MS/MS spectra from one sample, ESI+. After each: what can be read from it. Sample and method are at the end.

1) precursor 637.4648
55.0546|175 [C4H7+]; 79.0543|103 [C6H7+]; 83.0852|110 [C6H11+]; 95.0854|130 [C7H11+]; 97.1011|201 [C7H13+]; 107.0852|101 [C8H11+]; 125.0958|190 [C8H13O+]; 183.0997|150 [C8H16NaO3+]; 359.2396|95 [C17H36NaO6+]; 381.2243|299 [C19H34NaO6+]; 455.3695|87 [C25H52NaO5+]; 477.3544|369 [C27H50NaO5+]; 527.3034|80; 637.4633|999 [precursor]
Annotation: Tentative composition C35H66NaO8+. RT = 547 s

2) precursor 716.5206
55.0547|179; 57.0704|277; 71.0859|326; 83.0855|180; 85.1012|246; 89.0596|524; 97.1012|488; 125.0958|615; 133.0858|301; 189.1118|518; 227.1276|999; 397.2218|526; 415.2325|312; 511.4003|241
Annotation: Ranked ion formulas (unconfirmed): C39H75NO8P+ (score 0.46, explains 91%). Low-mass fragments fit 133.0858 C6H13O3+, 125.0958 C8H13O+, 97.1012 C7H13+, 89.0596 C4H9O2+, 85.1012 C6H13+, 83.0855 C6H11+, 71.0859 C5H11+. Commonly read as 133.0858 (polyethylene glycol unit), 89.0596 (polyethylene glycol unit), though other structures fit. RT = 557 s

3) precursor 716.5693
57.0704|204 [C4H9+]; 71.0857|324 [C5H11+]; 85.1013|344 [C6H13+]; 89.0596|999; 121.0646|166 [C8H9O+]; 133.0858|545; 147.0798|126 [C10H11O+]; 165.0896|125; 177.1121|162; 291.2303|196; 346.0833|79; 501.5567|94; 604.3958|88; 650.7795|80
Annotation: [M+NH4]+ of C40H74O9; a weak lead is CCCCCCCCCCCCCCCCCCc1ccc(OCCOCCOCCOCCOCCOCCOCCOCCO)cc1 or something close to it. Class: Phenol ethers. (p = 0.52). RT = 561 s.
Possible structures for C40H74O9 [M+NH4]+ (probability): 0.11 CCCCCCCCCCCCCCCCCCc1ccc(OCCOCCOCCOCCOCCOCCOCCOCCO)cc1 | 0.89 something else

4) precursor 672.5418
57.0703|277 [C4H9+]; 71.0857|553 [C5H11+]; 85.1013|366 [C6H13+]; 87.0442|125 [C4H7O2+]; 89.0596|999; 121.0648|362 [C8H9O+]; 133.0858|689; 135.0802|165 [C9H11O+]; 147.0798|155 [C10H11O+]; 165.0911|200 [C10H13O2+]; 177.1120|205; 209.1168|145 [C12H17O3+]; 403.2324|119 [C20H35O8+]; 529.3741|199 [C29H53O8+]
Annotation: [M+NH4]+ of C38H70O8; a weak lead is CCCCCCCCCCCCCCCCCCc1ccc(OCCOCCOCCOCCOCCOCCOCCO)cc1 or something close to it. (p = 0.52). RT = 562 s.
Possible structures for C38H70O8 [M+NH4]+ (probability): 0.26 CCCCCCCCCCCCCCCCCCc1ccc(OCCOCCOCCOCCOCCOCCOCCO)cc1 | 0.05 CCCCCCCCCOCCOCCOCCOCCOCCOCCOCCOc1ccc(CCCCCCCCC)cc1 (in silico) | 0.69 something else

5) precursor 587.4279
56.0386|55; 70.0785|57; 160.1202|61; 189.0073|60; 232.9045|64; 305.1717|156 [C16H26NaO4+]; 317.1723|999 [C17H26NaO4+]; 363.6584|65; 513.2590|63; 587.4278|230 [precursor]
Annotation: Tentative composition C34H60NaO6+. (p = 0.51). RT = 575 s

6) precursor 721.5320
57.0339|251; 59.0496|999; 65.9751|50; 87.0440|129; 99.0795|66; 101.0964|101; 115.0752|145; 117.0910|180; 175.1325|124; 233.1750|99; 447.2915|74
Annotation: Low-mass fragments fit 117.0910 C6H13O2+, 115.0752 C6H11O2+, 101.0964 C6H13O+, 87.0440 C4H7O2+, 59.0496 C3H7O+, 57.0339 C3H5O+. RT = 585 s

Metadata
Source given for the study: environmental samples
Instrument: Q Exactive
Preparation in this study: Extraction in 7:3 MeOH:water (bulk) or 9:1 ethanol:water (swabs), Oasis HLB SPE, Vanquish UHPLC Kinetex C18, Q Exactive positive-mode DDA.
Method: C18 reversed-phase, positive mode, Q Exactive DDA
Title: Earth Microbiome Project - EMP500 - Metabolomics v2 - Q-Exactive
